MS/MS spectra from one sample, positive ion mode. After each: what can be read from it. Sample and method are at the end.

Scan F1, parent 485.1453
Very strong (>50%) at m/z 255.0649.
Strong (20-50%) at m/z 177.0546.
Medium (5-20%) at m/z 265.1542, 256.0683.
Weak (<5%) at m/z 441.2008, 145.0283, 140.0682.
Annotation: Ion formula probably C25H25O10+. Eluted at 194 s.
Assigned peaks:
- 255.0649 C15H11O4+
- 177.0546 C10H9O3+

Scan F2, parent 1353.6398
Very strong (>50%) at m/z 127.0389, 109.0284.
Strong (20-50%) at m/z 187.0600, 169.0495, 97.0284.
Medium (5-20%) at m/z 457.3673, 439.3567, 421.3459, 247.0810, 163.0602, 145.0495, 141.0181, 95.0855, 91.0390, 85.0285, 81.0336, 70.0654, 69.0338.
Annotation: Ion formula probably C63H101O31+. A better scan would help confirm this. Eluted at 203 s.
Assigned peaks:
- 457.3673 C30H49O3+
- 439.3567 C30H47O2+
- 421.3459 C30H45O+
- 247.0810 C10H15O7+
- 187.0600 C8H11O5+
- 169.0495 C8H9O4+
- 163.0602 C6H11O5+
- 145.0495 C6H9O4+
- 141.0181 C6H5O4+
- 127.0389 C6H7O3+
- 109.0284 C6H5O2+
- 97.0284 C5H5O2+
- 95.0855 C7H11+
- 91.0390 C3H7O3+
- 85.0285 C4H5O2+
- 81.0336 C5H5O+
- 69.0338 C4H5O+

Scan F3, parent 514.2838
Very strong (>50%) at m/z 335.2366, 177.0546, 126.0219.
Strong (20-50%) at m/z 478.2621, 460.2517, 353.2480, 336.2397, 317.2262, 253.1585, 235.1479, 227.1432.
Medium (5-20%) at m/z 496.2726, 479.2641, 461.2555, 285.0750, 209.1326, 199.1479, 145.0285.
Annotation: Tentatively 7-oxo-taurodeoxycholate, CC(CCC(=O)NCCS(=O)(=O)O)C1CCC2C3C(=O)CC4CC(O)CCC4(C)C3CC(O)C12C (C26H43NO7S, [M+H]+). Eluted at 197 s.
Candidates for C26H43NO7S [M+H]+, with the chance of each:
- 7-oxo-taurodeoxycholate, CC(CCC(=O)NCCS(=O)(=O)O)C1CCC2C3C(=O)CC4CC(O)CCC4(C)C3CC(O)C12C 0.53
- none of these 0.47
Assigned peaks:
- 496.2726 C26H42NO6S+
- 478.2621 C26H40NO5S+
- 460.2517 C26H38NO4S+
- 353.2480 C24H33O2+
- 335.2366 C24H31O+
- 317.2262 C24H29+
- 253.1585 C18H21O+
- 235.1479 C18H19+
- 227.1432 C16H19O+
- 209.1326 C16H17+
- 199.1479 C15H19+
- 177.0546 C10H9O3+
- 145.0285 C9H5O2+
- 126.0219 C2H8NO3S+

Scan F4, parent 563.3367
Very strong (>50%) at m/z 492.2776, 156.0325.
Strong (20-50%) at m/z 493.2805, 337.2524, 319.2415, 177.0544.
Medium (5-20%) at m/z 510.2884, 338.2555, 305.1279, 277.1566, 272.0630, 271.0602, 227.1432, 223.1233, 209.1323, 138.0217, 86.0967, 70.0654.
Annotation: Tentatively CC(CCC(=O)NC(CO)CS(=O)(=O)O)C1CCC2C3C(O)CC4CC(O)CCC4(C)C3CC(O)C12C (C27H47NO8S, [M+NH4]+). Eluted at 209 s.
Candidates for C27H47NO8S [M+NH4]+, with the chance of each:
- CC(CCC(=O)NC(CO)CS(=O)(=O)O)C1CCC2C3C(O)CC4CC(O)CCC4(C)C3CC(O)C12C 0.50
- CC(CCC(=O)NCC(O)CS(=O)(=O)O)C1CCC2C3C(O)CC4CC(O)CCC4(C)C3CC(O)C12C (in silico) 0.06
- none of these 0.44
Assigned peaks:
- 510.2884 C27H44NO6S+
- 492.2776 C27H42NO5S+
- 277.1566 C12H25N2O3S+
- 227.1432 C16H19O+
- 223.1233 C15H15N2+
- 177.0544 C10H9O3+
- 156.0325 C3H10NO4S+
- 138.0217 C3H8NO3S+
- 86.0967 C5H12N+
- 70.0654 C4H8N+

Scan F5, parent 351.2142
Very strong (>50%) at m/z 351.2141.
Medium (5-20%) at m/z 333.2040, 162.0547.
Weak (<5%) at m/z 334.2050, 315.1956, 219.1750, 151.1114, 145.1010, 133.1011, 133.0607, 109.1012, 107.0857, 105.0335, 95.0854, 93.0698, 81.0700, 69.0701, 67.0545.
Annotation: C20H31O5+; most likely C20H30O5 as [M+H]+. No structure assigned. A better scan would help confirm this. Eluted at 201 s.
Candidates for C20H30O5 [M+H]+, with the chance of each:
- CC1C2=CC(=O)OC2(O)CC2C1C(O)CC1C(C)(CO)CCCC21C 0.32
- Andrographolide, C=C1CCC2C(C)(CO)C(O)CCC2(C)C1CC=C1C(=O)OCC1O 0.03
- none of these 0.65
Assigned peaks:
- 351.2141 C20H31O5+ (precursor)
- 333.2040 C20H29O4+
- 315.1956 C20H27O3+
- 219.1750 C15H23O+
- 151.1114 C10H15O+
- 145.1010 C11H13+
- 133.1011 C10H13+
- 109.1012 C8H13+
- 107.0857 C8H11+
- 105.0335 C7H5O+
- 95.0854 C7H11+
- 93.0698 C7H9+
- 81.0700 C6H9+
- 69.0701 C5H9+
- 67.0545 C5H7+

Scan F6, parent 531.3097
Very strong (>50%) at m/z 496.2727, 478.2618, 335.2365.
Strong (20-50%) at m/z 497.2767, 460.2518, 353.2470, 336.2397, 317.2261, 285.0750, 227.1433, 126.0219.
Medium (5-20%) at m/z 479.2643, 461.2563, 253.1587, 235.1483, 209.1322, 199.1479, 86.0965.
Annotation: C26H47N2O7S+; most likely C26H43NO7S as [M+NH4]+. No structure assigned. Class: Steroids and steroid derivatives. Eluted at 197 s.
Candidates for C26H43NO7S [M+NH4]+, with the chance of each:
- 7-oxo-taurodeoxycholate, CC(CCC(=O)NCCS(=O)(=O)O)C1CCC2C3C(=O)CC4CC(O)CCC4(C)C3CC(O)C12C 0.38
- CC(CCC(=O)NCCS(=O)(=O)O)C1CCC23C4C(CC(O)C12C)C1(C)CCC(O)CC1CC43O 0.03
- none of these 0.59
Assigned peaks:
- 496.2727 C26H42NO6S+
- 478.2618 C26H40NO5S+
- 460.2518 C26H38NO4S+
- 227.1433 C16H19O+
- 199.1479 C15H19+
- 126.0219 C2H8NO3S+
- 86.0965 C5H12N+

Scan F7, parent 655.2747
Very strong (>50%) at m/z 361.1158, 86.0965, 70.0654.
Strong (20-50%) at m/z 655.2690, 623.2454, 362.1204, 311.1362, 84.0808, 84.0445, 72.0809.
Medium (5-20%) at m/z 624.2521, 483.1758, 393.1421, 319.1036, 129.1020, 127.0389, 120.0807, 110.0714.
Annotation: Ion formula probably C34H40N4NaO8+. Eluted at 205 s.
Candidates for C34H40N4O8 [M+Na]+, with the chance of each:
- C=CC1=C(C)C(Cc2[nH]c(C3c4[nH]c(CC5NC(=O)C(C)=C5CCO)c(C)c4C(=O)C3C(=O)OC)c(CCC(=O)O)c2C)NC1=O 0.44
- none of these 0.56
Assigned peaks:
- 655.2690 C34H40N4NaO8+ (precursor)
- 624.2521 C33H37N4NaO7+•
- 623.2454 C33H36N4NaO7+
- 129.1020 C6H13N2O+
- 127.0389 C6H7O3+
- 120.0807 C8H10N+
- 110.0714 C5H8N3+
- 86.0965 C5H12N+
- 84.0808 C5H10N+
- 84.0445 C4H6NO+
- 72.0809 C4H10N+
- 70.0654 C4H8N+

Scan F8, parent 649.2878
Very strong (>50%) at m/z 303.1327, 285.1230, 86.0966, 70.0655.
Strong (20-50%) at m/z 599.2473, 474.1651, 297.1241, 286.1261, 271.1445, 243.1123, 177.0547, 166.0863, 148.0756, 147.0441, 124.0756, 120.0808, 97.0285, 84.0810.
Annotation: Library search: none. No confident formula. By mass alone: 120.0808 C8H10N+, 86.0966 C5H12N+, 84.0810 C5H10N+, 70.0655 C4H8N+. Possible markers: 120.0808 (phenylalanine immonium), 84.0810 (lysine or pipecolate immonium), 70.0655 (proline immonium). Eluted at 205 s.

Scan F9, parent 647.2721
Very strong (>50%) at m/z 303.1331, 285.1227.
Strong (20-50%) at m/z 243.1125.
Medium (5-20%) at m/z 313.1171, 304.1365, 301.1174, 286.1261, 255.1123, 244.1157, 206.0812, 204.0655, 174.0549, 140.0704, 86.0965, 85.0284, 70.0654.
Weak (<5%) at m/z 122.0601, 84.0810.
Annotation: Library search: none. No confident formula. By mass alone: 86.0965 C5H12N+, 85.0284 C4H5O2+, 70.0654 C4H8N+. Eluted at 195 s.

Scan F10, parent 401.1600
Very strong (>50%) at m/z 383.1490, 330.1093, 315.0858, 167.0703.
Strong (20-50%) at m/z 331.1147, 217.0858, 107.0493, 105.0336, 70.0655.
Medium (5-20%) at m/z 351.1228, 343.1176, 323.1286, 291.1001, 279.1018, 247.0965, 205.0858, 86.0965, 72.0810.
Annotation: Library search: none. Ranked ion formulas (unconfirmed): C23H21N4O3+, score 0.51. If C23H21N4O3+: peaks explained: 383.1490 C23H19N4O2+, 351.1228 C22H15N4O+, 343.1176 C20H15N4O2+, 323.1286 C21H15N4+, 315.0858 C18H11N4O2+, 279.1018 C18H15O3+, 247.0965 C15H11N4+, 217.0858 C13H13O3+, 205.0858 C12H13O3+, 167.0703 C9H11O3+, 107.0493 C7H7O+, 105.0336 C7H5O+, 86.0965 C5H12N+, 72.0810 C4H10N+, 70.0655 C4H8N+. Losses from the precursor: H2O to 383.1490. Eluted at 197 s.

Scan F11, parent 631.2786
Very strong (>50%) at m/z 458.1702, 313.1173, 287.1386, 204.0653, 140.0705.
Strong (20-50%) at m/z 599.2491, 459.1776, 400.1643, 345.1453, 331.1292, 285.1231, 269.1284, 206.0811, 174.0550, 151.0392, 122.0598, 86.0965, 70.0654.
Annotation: Tentatively C=CC1=C(C)C(=Cc2[nH]c(C3c4[nH]c(CC5NC(=O)C(C)=C5CCO)c(C)c4C(=O)C3C(=O)OC)c(CCC(=O)O)c2C)NC1=O or a related isomer (C34H38N4O8, [M+H]+). Eluted at 201 s.
Candidates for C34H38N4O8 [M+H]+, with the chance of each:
- C=CC1=C(C)C(=Cc2[nH]c(C3c4[nH]c(CC5NC(=O)C(C)=C5CCO)c(C)c4C(=O)C3C(=O)OC)c(CCC(=O)O)c2C)NC1=O 0.38
- C=CC1=C(C)C(c2[nH]c(C3c4[nH]c(Cc5[nH]c(C=O)c(C)c5CCO)c(C)c4C(=O)C3C(=O)OC)c(CCC(=O)O)c2C)NC1=O 0.03
- none of these 0.59
Assigned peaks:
- 599.2491 C33H35N4O7+
- 458.1702 C26H24N3O5+
- 400.1643 C24H22N3O3+
- 345.1453 C18H21N2O5+
- 331.1292 C17H19N2O5+
- 313.1173 C17H17N2O4+
- 287.1386 C16H19N2O3+
- 285.1231 C16H17N2O3+
- 269.1284 C16H17N2O2+
- 206.0811 C11H12NO3+
- 204.0653 C11H10NO3+
- 174.0550 C10H8NO2+
- 151.0392 C8H7O3+
- 140.0705 C7H10NO2+
- 122.0598 C7H8NO+
- 86.0965 C5H12N+
- 70.0654 C4H8N+

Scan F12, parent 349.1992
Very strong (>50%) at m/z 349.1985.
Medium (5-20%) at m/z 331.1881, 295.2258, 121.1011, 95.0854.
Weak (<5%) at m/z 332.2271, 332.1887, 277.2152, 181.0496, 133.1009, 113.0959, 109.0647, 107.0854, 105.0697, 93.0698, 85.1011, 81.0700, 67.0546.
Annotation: C20H29O5+; most likely C20H28O5 as [M+H]+. No structure assigned. A better scan would help confirm this. Eluted at 209 s.
Assigned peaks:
- 349.1985 C20H29O5+ (precursor)
- 277.2152 C18H29O2+
- 181.0496 C9H9O4+
- 133.1009 C10H13+
- 121.1011 C9H13+
- 113.0959 C7H13O+
- 109.0647 C7H9O+
- 107.0854 C8H11+
- 105.0697 C8H9+
- 95.0854 C7H11+
- 93.0698 C7H9+
- 85.1011 C6H13+
- 81.0700 C6H9+
- 67.0546 C5H7+

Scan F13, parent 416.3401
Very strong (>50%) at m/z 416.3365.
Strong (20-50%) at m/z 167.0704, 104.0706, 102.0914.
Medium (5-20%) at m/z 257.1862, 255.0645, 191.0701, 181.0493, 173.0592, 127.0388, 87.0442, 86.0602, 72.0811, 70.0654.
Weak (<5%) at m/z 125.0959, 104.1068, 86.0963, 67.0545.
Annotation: Ion formula probably C23H46NO5+. Eluted at 206 s.
Assigned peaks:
- 416.3365 C23H46NO5+ (precursor)
- 167.0704 C9H11O3+
- 127.0388 C6H7O3+
- 125.0959 C8H13O+
- 104.1068 C5H14NO+
- 104.0706 C4H10NO2+
- 102.0914 C5H12NO+
- 87.0442 C4H7O2+
- 86.0963 C5H12N+
- 86.0602 C4H8NO+
- 72.0811 C4H10N+
- 70.0654 C4H8N+
- 67.0545 C5H7+

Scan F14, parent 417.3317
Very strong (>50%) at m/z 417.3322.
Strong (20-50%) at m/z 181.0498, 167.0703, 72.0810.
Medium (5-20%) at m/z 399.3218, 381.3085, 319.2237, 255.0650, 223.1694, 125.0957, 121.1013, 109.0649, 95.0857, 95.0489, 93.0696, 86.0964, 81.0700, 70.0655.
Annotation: The ion is C22H45N2O5+. A better scan would help confirm this. Eluted at 196 s.
Assigned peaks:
- 417.3322 C22H45N2O5+ (precursor)
- 399.3218 C22H43N2O4+
- 319.2237 C15H31N2O5+
- 223.1694 C14H23O2+
- 181.0498 C9H9O4+
- 167.0703 C9H11O3+
- 125.0957 C8H13O+
- 121.1013 C9H13+
- 109.0649 C7H9O+
- 95.0857 C7H11+
- 95.0489 C6H7O+
- 93.0696 C7H9+
- 86.0964 C5H12N+
- 81.0700 C6H9+
- 72.0810 C4H10N+
- 70.0655 C4H8N+

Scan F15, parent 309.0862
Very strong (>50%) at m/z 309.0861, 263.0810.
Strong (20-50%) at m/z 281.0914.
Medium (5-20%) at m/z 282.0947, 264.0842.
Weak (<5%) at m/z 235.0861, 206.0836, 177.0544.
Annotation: [M+H]+ of C17H12N2O4, probably Flazin, O=C(O)c1cc2c([nH]c3ccccc32)c(-c2ccc(CO)o2)n1. Eluted at 195 s.
Candidates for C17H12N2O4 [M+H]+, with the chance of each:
- Flazin, O=C(O)c1cc2c([nH]c3ccccc32)c(-c2ccc(CO)o2)n1 0.75
- none of these 0.25
Assigned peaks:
- 309.0861 C17H13N2O4+ (precursor)
- 281.0914 C16H13N2O3+
- 263.0810 C16H11N2O2+

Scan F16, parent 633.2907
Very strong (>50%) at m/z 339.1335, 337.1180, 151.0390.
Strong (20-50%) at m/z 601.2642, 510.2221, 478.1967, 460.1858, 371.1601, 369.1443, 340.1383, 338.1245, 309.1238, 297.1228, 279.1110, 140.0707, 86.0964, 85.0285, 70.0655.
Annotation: [M+H]+ of C34H40N4O8, probably C=CC1=C(C)C(Cc2[nH]c(C3c4[nH]c(CC5NC(=O)C(C)=C5CCO)c(C)c4C(=O)C3C(=O)OC)c(CCC(=O)O)c2C)NC1=O. Eluted at 204 s.
Candidates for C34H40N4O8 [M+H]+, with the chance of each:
- C=CC1=C(C)C(Cc2[nH]c(C3c4[nH]c(CC5NC(=O)C(C)=C5CCO)c(C)c4C(=O)C3C(=O)OC)c(CCC(=O)O)c2C)NC1=O 0.71
- none of these 0.29
Assigned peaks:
- 601.2642 C33H37N4O7+
- 510.2221 C27H32N3O7+
- 478.1967 C26H28N3O6+
- 460.1858 C26H26N3O5+
- 371.1601 C20H23N2O5+
- 369.1443 C20H21N2O5+
- 339.1335 C19H19N2O4+
- 338.1245 C16H20NO7+
- 337.1180 C19H17N2O4+
- 309.1238 C18H17N2O3+
- 297.1228 C17H17N2O3+
- 279.1110 C17H15N2O2+
- 151.0390 C8H7O3+
- 140.0707 C7H10NO2+ from *C1NC(=O)C(C)=C1CCO
- 86.0964 C5H12N+
- 85.0285 C4H5O2+
- 70.0655 C4H8N+

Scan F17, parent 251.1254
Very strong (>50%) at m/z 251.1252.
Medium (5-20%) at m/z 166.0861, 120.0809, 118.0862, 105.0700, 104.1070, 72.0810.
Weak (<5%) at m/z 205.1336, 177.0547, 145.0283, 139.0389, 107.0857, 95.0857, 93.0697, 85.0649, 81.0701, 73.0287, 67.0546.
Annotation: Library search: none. No confident formula. By mass alone: 120.0809 C8H10N+, 118.0862 C5H12NO2+, 107.0857 C8H11+, 104.1070 C5H14NO+, 95.0857 C7H11+, 93.0697 C7H9+, 81.0701 C6H9+, 73.0287 C3H5O2+, 72.0810 C4H10N+, 67.0546 C5H7+. Possible markers: 120.0809 (phenylalanine immonium), 104.1070 (choline). Eluted at 209 s.

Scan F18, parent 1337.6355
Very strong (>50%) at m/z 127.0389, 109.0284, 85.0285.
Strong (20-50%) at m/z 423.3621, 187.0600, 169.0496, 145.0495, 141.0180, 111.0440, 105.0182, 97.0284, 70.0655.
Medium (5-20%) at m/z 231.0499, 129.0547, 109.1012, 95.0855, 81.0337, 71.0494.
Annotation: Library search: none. No confident formula. By mass alone: 109.1012 C8H13+, 105.0182 C3H5O4+, 95.0855 C7H11+, 85.0285 C4H5O2+, 71.0494 C4H7O+, 70.0655 C4H8N+. Possible markers: 70.0655 (proline immonium). Eluted at 205 s.

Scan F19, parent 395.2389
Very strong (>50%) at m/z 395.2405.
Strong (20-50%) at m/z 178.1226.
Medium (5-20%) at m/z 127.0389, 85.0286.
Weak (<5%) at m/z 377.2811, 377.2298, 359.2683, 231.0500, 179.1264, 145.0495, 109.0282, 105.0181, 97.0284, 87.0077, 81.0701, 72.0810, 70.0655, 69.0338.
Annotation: Ion formula probably C20H36NaO6+. A better scan would help confirm this. Eluted at 208 s.

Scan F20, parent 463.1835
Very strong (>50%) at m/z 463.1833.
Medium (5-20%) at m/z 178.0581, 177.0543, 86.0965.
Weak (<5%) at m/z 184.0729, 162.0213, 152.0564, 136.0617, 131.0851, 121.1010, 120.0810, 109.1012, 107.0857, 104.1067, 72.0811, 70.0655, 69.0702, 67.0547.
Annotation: Tentatively Diferuloyl putrescine, COc1cc(C=CC(=O)NCCCCNC(=O)C=Cc2ccc(O)c(OC)c2)ccc1O (C24H28N2O6, [M+Na]+). A better scan would help confirm this. Eluted at 198 s.
Candidates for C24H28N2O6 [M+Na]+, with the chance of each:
- Diferuloyl putrescine, COc1cc(C=CC(=O)NCCCCNC(=O)C=Cc2ccc(O)c(OC)c2)ccc1O 0.59
- COc1ccc(C=CC(=O)NCCCCNC(=O)C=Cc2ccc(OC)c(O)c2)cc1O 0.04
- none of these 0.37
Assigned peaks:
- 463.1833 C24H28N2NaO6+ (precursor)
- 184.0729 C10H11NNaO+
- 177.0543 C10H9O3+
- 152.0564 C4H10NO5+
- 131.0851 C10H11+
- 121.1010 C9H13+
- 120.0810 C8H10N+
- 109.1012 C8H13+
- 107.0857 C8H11+
- 104.1067 C5H14NO+
- 86.0965 C5H12N+
- 72.0811 C4H10N+
- 70.0655 C4H8N+
- 69.0702 C5H9+
- 67.0547 C5H7+

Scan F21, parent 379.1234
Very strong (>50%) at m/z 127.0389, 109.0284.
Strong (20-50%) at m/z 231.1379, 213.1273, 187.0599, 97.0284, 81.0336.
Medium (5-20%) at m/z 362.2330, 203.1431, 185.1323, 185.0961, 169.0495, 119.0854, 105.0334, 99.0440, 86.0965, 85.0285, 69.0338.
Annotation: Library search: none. No confident formula. By mass alone: 119.0854 C9H11+, 86.0965 C5H12N+, 85.0285 C4H5O2+, 69.0338 C4H5O+. Possible markers: 86.0965 (leucine or isoleucine immonium). Eluted at 203 s.

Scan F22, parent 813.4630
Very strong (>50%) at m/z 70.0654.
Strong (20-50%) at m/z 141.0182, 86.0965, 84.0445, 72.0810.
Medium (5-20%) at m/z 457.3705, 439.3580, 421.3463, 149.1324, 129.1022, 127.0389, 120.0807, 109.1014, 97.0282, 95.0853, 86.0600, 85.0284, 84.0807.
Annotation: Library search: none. No confident formula. By mass alone: 149.1324 C11H17+, 120.0807 C8H10N+, 109.1014 C8H13+, 95.0853 C7H11+, 86.0965 C5H12N+, 86.0600 C4H8NO+, 85.0284 C4H5O2+, 84.0807 C5H10N+, 84.0445 C4H6NO+, 72.0810 C4H10N+, 70.0654 C4H8N+. Possible markers: 120.0807 (phenylalanine immonium), 86.0965 (leucine or isoleucine immonium), 84.0807 (lysine or pipecolate immonium). Eluted at 197 s.

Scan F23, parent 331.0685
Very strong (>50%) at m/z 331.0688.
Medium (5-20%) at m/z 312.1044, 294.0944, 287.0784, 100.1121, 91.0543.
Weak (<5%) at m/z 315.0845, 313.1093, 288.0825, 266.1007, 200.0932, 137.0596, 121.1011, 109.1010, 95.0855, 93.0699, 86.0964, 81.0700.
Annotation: The ion is C17H12N2NaO4+. Another ion of the same compound would help confirm this. Eluted at 196 s.

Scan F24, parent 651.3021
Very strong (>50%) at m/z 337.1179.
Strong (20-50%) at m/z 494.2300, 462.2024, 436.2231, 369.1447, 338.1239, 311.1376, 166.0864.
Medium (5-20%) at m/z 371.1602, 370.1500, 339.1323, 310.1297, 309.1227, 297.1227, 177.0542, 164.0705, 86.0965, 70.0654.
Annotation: Ion formula probably C34H43N4O9+. Another ion of the same compound would help confirm this. Eluted at 193 s.
Assigned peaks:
- 462.2024 C26H28N3O5+
- 436.2231 C25H30N3O4+
- 371.1602 C20H23N2O5+
- 369.1447 C20H21N2O5+
- 339.1323 C19H19N2O4+
- 337.1179 C19H17N2O4+
- 311.1376 C18H19N2O3+
- 310.1297 C15H20NO6+
- 309.1227 C18H17N2O3+
- 297.1227 C17H17N2O3+
- 177.0542 C10H9O3+
- 166.0864 C9H12NO2+
- 164.0705 C9H10NO2+
- 86.0965 C5H12N+
- 70.0654 C4H8N+

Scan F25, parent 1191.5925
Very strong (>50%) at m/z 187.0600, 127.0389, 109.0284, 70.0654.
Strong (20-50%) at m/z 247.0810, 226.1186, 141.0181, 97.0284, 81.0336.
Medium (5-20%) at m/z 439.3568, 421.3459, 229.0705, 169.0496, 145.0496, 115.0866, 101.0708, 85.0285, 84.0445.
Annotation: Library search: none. No confident formula. By mass alone: 115.0866 C5H11N2O+, 101.0708 C4H9N2O+, 85.0285 C4H5O2+, 84.0445 C4H6NO+, 70.0654 C4H8N+. Possible markers: 84.0445 (glutamate or glutamine fragment), 70.0654 (proline immonium). Eluted at 210 s.

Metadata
Species: Mus musculus
Mass spectrometer: Q Exactive
Study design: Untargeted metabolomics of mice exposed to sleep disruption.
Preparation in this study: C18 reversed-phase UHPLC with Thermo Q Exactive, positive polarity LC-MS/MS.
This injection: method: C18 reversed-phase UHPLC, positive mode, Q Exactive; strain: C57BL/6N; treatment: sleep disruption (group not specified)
Dataset: ONR MouseStudy
